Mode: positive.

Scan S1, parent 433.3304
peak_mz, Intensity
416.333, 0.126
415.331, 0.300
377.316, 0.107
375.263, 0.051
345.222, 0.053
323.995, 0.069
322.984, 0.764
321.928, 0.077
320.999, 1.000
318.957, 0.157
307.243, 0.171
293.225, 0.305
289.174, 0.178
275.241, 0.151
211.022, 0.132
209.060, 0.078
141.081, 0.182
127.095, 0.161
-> Tentative composition C27H45O4+. A better scan would help confirm this. Much of the strong signal is not assigned to this ion. RT = 2417 s

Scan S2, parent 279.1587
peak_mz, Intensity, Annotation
279.155, 0.091, 
149.023, 1.000, C8H5O3+
123.080, 0.034, 
109.101, 0.030, 
95.086, 0.034, 
-> [M+H]+ of C16H22O4; a weak lead is Dibutyl phthalate, CCCCOC(=O)c1ccccc1C(=O)OCCCC or something close to it. Class: Benzene and substituted derivatives. RT = 2396 s.
Chance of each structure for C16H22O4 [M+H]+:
  Dibutyl phthalate, CCCCOC(=O)c1ccccc1C(=O)OCCCC, p=51%
  Diisobutyl phthalate, CC(C)COC(=O)c1ccccc1C(=O)OCC(C)C, p=7%
  MEHP, CCCCC(CC)COC(=O)c1ccccc1C(=O)O, p=5%
  something else, p=37%

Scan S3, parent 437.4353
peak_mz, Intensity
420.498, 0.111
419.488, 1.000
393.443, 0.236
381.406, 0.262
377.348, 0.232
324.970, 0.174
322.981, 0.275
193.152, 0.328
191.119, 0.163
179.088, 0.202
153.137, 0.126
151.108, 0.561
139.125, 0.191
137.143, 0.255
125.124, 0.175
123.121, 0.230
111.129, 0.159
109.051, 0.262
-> Ion formula C29H57O2+; adduct and structure open. A better scan would help confirm this. Much of the strong signal is not assigned to this ion. RT = 2408 s

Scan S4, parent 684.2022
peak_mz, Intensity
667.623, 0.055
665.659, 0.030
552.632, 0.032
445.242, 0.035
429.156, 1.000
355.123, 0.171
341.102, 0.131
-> Likely siloxane background ion. A better scan would help confirm this. RT = 2386 s

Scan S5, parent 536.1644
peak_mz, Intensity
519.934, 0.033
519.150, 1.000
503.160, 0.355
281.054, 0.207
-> Likely siloxane background ion. A better scan would help confirm this. RT = 2398 s

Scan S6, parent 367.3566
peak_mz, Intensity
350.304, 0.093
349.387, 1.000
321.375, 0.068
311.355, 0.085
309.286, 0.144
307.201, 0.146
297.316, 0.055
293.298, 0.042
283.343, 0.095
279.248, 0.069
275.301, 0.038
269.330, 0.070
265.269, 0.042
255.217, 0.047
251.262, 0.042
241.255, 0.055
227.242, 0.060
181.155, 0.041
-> Ion formula C24H47O2+; adduct and structure open. A better scan would help confirm this. Much of the strong signal is not assigned to this ion. RT = 2418 s

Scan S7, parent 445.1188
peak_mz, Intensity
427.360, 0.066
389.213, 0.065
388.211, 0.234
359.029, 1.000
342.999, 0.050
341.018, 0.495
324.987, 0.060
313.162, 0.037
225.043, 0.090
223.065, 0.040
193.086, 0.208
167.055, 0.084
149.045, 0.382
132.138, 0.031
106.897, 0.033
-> Likely siloxane background ion. RT = 2388 s

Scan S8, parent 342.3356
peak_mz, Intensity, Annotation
326.982, 0.588, 
325.988, 0.677, 
324.361, 0.349, 
324.328, 0.158, C21H42NO+ loss of H2O
312.325, 0.389, C20H42NO+ loss of CH2O
311.295, 0.966, C20H39O2+ loss of CH5N
298.310, 0.327, C19H40NO+ loss of C2H4O
296.331, 1.000, C20H42N+ loss of CH2O2
276.889, 0.155, 
273.325, 0.162, 
272.169, 0.167, 
256.265, 0.535, C16H34NO+ loss of C5H10O
220.140, 0.197, 
171.801, 0.173, 
147.824, 0.171, 
141.175, 0.223, 
97.101, 0.201, C7H13+
95.086, 0.277, C7H11+
-> C21H44NO2+; most likely C21H43NO2 as [M+H]+. No structure assigned. RT = 2389 s

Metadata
Source: Homo sapiens
MS platform: LTQ Orbitrap Velos
Preparation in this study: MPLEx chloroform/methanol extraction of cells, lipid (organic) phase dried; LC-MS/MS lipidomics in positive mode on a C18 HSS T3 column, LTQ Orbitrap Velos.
Time: 48 h
Material: primary lung fibroblasts
Method: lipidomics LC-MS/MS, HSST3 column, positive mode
Treatment: mock infection (control)
Project: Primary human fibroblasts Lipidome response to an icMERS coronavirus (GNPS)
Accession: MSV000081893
